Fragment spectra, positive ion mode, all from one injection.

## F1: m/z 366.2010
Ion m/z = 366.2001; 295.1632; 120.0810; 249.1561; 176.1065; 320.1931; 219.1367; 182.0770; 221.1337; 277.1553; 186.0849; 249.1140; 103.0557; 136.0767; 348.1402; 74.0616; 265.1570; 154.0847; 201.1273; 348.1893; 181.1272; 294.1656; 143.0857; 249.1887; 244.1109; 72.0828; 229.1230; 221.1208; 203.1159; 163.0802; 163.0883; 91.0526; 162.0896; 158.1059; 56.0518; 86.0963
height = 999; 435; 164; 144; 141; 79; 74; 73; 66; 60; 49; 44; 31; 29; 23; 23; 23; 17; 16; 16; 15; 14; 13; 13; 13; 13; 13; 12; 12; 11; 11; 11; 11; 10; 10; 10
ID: Low-mass fragments fit 136.0767 C8H10NO+, 120.0810 C8H10N+. No confident formula. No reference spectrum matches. RT 10.1 min.

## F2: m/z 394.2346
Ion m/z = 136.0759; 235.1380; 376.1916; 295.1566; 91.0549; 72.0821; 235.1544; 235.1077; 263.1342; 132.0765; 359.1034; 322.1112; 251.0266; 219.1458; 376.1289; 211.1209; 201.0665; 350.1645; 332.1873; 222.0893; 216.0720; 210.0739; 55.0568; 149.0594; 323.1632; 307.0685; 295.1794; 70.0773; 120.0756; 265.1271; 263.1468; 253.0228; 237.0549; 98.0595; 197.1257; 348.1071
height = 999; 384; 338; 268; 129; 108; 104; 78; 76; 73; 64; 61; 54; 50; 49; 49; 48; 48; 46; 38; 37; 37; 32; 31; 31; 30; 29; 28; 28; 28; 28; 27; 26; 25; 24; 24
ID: Ion C20H32N3O5+, likely [M+H]+ of C20H31N3O5; structure open. A better scan would help confirm this. (p = 0.75). RT 10.1 min.
Assigned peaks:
72.0821 C4H10N+
91.0549 C7H7+
132.0765 C4H10N3O2+
136.0759 C8H10NO+
201.0665 C11H9N2O2+
235.1077 C12H15N2O3+
235.1544 C11H23O5+
332.1873 C19H26NO4+ (loss of CH6N2O)

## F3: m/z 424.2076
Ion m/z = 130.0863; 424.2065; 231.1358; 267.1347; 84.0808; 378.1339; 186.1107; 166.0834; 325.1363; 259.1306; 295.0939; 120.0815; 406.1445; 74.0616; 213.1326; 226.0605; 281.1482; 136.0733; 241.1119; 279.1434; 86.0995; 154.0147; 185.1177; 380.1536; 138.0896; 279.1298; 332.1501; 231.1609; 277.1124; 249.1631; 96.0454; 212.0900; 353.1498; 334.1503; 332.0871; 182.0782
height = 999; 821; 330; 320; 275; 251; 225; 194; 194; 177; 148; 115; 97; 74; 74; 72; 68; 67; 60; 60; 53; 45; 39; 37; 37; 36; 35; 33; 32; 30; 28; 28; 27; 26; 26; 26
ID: Low-mass fragments fit 120.0815 C8H10N+, 84.0808 C5H10N+. No confident formula. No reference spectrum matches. RT 10.0 min.

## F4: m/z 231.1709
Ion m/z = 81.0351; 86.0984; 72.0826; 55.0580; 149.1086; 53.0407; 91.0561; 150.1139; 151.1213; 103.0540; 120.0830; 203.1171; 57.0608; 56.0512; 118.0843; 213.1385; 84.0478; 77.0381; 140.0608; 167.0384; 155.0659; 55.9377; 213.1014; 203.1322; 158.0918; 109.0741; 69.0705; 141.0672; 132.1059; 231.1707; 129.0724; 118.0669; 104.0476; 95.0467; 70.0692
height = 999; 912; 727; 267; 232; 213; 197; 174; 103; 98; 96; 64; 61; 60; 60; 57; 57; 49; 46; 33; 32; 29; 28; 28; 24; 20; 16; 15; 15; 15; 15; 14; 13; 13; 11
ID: Best ion formula, uncertain: C11H23N2O3+. A better scan would help confirm this. Much of the strong signal is not assigned to this ion. RT 10.1 min.

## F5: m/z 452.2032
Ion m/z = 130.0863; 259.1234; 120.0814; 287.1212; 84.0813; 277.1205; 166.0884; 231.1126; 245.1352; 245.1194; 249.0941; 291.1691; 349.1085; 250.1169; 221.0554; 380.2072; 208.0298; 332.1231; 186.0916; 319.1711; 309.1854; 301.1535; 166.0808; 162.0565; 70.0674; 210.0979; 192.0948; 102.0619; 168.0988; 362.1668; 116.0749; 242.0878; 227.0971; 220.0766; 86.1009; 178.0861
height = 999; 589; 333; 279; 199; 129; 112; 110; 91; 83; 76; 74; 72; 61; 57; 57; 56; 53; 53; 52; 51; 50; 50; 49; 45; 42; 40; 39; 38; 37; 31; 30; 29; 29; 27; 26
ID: Best ion formula, uncertain: C21H30N3O8+. Another ion of the same compound would help confirm this. (p = 0.87). RT 10.0 min.
Assigned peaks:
84.0813 C5H10N+
120.0814 C8H10N+
130.0863 C6H12NO2+
162.0565 C9H8NO2+
186.0916 C12H12NO+
210.0979 C7H16NO6+
221.0554 C10H9N2O4+
231.1126 C13H15N2O2+
245.1194 C15H17O3+
259.1234 C18H15N2+
277.1205 C14H17N2O4+
332.1231 C16H18N3O5+
380.2072 C20H30NO6+ (loss of CN2O2)

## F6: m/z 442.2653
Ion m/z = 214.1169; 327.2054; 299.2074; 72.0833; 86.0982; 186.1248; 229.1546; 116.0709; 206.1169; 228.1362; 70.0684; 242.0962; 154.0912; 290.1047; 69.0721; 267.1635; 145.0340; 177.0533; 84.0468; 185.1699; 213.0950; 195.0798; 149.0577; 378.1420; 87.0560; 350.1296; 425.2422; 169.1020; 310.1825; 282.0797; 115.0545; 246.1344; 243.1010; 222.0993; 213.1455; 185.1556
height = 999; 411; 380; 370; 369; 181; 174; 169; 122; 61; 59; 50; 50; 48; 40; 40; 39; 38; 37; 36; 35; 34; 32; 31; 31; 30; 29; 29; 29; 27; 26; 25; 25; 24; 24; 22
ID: Ion C20H36N5O6+, likely [M+H]+ of C20H35N5O6; structure open. RT 10.1 min.

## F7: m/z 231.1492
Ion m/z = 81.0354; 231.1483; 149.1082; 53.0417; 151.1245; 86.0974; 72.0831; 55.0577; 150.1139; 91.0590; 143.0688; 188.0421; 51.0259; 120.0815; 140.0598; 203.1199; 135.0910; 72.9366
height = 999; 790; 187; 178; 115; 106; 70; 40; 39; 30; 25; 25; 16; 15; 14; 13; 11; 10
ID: Best ion formula, uncertain: C14H19N2O+. A better scan would help confirm this. RT 10.1 min.

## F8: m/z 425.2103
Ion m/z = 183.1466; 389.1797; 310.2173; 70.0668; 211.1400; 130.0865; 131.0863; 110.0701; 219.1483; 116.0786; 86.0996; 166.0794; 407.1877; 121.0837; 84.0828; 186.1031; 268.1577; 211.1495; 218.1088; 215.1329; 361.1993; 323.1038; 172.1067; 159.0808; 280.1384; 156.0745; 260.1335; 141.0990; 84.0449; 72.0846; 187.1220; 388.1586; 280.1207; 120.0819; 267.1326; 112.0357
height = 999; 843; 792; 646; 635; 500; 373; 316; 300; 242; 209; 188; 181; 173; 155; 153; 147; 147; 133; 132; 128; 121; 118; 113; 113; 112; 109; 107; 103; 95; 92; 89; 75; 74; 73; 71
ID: Low-mass fragments fit 131.0863 C10H11+, 120.0819 C8H10N+, 84.0449 C4H6NO+. No confident formula. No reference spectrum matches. RT 10.0 min.

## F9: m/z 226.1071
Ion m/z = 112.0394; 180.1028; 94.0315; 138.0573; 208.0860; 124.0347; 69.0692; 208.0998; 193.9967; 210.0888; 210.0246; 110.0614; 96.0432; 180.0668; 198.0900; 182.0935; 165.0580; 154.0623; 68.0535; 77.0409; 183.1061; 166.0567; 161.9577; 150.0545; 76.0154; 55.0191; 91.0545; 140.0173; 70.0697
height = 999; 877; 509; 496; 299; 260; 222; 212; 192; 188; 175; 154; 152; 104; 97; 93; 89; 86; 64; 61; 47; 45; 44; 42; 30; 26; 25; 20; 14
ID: Ion C11H16NO4+, likely [M+H]+ of C11H15NO4; structure open. A better scan would help confirm this. (p = 0.75). RT 10.1 min.
Assigned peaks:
69.0692 C5H9+
110.0614 C6H8NO+
112.0394 C5H6NO2+
150.0545 C8H8NO2+ (loss of C3H8O2)
180.0668 C9H10NO3+ (loss of C2H6O)
180.1028 C10H14NO2+ (loss of CH2O2)
210.0888 C11H14O4+•

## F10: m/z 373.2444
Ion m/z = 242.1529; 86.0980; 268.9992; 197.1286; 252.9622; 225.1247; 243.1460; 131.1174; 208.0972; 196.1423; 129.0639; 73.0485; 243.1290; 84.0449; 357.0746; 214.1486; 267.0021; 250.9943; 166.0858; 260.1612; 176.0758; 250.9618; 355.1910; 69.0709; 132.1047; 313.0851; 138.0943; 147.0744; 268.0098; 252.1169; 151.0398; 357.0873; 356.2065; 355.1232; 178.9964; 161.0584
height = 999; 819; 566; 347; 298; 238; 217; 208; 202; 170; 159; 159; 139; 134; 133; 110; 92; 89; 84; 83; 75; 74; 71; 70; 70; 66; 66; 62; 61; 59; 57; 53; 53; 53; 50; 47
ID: Best ion formula, uncertain: C17H33N4O5+. RT 10.0 min.

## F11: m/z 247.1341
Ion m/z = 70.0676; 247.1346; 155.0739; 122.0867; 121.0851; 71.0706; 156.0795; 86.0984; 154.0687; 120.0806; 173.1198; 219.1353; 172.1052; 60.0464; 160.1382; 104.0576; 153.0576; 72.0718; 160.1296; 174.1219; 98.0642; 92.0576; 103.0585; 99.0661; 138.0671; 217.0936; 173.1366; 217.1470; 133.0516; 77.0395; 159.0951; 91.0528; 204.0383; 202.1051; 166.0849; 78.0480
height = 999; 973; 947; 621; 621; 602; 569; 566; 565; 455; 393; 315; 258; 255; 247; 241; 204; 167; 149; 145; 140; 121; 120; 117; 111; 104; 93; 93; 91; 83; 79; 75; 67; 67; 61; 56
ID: Low-mass fragments fit 121.0851 C5H13O3+, 99.0661 C3H7N4+, 77.0395 C6H5+. No confident formula. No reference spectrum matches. RT 10.1 min.

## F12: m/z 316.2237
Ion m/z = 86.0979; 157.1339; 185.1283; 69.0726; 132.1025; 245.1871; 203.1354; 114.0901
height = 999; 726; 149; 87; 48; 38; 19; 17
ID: Ion C15H30N3O4+, likely [M+H]+ of C15H29N3O4; structure open. Much of the strong signal is not assigned to this ion. RT 10.1 min.

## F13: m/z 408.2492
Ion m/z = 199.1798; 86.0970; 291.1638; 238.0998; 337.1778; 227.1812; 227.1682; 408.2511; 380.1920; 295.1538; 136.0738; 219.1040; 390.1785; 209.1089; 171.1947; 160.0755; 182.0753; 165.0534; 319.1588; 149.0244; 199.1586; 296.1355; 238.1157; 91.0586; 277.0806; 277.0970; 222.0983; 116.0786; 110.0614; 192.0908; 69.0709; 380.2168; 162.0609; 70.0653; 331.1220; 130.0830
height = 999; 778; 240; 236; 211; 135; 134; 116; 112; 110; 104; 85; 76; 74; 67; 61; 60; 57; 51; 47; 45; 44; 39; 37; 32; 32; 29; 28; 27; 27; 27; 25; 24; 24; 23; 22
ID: [M+H]+ of C21H33N3O5; a weak lead is Ile-Ile-Tyr, CCC(C)C(N)C(=O)NC(C(=O)NC(Cc1ccc(O)cc1)C(=O)O)C(C)CC or something close to it. (p = 0.51). RT 10.1 min.
Ranked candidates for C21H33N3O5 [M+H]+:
Ile-Ile-Tyr, CCC(C)C(N)C(=O)NC(C(=O)NC(Cc1ccc(O)cc1)C(=O)O)C(C)CC 0.11
Ile-Leu-Tyr, CCC(C)C(N)C(=O)NC(CC(C)C)C(=O)NC(Cc1ccc(O)cc1)C(=O)O 0.09
Leu-Ile-Tyr, CCC(C)C(NC(=O)C(N)CC(C)C)C(=O)NC(Cc1ccc(O)cc1)C(=O)O 0.08
Leu-Leu-Tyr, CC(C)CC(N)C(=O)NC(CC(C)C)C(=O)NC(Cc1ccc(O)cc1)C(=O)O 0.07
not listed 0.65
Assigned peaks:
86.0970 C5H12N+
149.0244 C8H5O3+
160.0755 C10H10NO+
199.1798 C11H23N2O+
209.1089 C14H13N2+
227.1682 C16H21N+•
227.1812 C17H23+
291.1638 C20H21NO+•
295.1538 C16H23O5+
337.1778 C17H25N2O5+ (loss of C4H9N)
408.2511 C21H34N3O5+ precursor

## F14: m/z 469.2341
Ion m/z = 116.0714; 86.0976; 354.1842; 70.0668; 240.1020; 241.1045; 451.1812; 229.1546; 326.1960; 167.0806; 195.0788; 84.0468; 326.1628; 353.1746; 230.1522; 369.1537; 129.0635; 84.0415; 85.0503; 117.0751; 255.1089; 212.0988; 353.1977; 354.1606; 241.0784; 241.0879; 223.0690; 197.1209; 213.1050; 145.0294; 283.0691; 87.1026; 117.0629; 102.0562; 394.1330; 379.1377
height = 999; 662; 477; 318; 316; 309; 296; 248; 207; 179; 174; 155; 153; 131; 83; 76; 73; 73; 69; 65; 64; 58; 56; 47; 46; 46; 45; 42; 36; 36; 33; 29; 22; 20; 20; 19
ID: Low-mass fragments fit 116.0714 C5H10NO2+, 86.0976 C5H12N+. No confident formula. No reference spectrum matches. RT 10.0 min.

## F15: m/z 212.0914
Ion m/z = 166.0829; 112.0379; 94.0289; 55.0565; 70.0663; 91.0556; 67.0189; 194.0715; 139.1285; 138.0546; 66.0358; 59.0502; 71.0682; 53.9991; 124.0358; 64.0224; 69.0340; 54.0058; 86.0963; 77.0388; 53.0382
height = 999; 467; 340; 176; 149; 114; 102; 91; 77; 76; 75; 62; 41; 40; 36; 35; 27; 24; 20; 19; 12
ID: Ion C10H14NO4+, likely [M+H]+ of C10H13NO4; structure open. RT 10.1 min.

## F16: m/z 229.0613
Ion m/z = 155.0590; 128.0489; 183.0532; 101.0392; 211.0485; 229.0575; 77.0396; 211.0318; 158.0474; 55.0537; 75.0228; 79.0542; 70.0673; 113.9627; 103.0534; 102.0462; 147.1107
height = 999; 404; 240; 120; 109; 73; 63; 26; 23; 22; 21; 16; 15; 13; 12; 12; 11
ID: Ion C12H9N2O3+, likely [M+H]+ of C12H8N2O3; structure open. RT 10.0 min.

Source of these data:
Source given for the study: vinegar
MS platform: Agilent 5977B,  TripleTOF5600
Material: commercial vinegar
Title: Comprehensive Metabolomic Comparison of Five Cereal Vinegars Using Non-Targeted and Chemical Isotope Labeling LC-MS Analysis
Tags: GC-MS, LC-MS
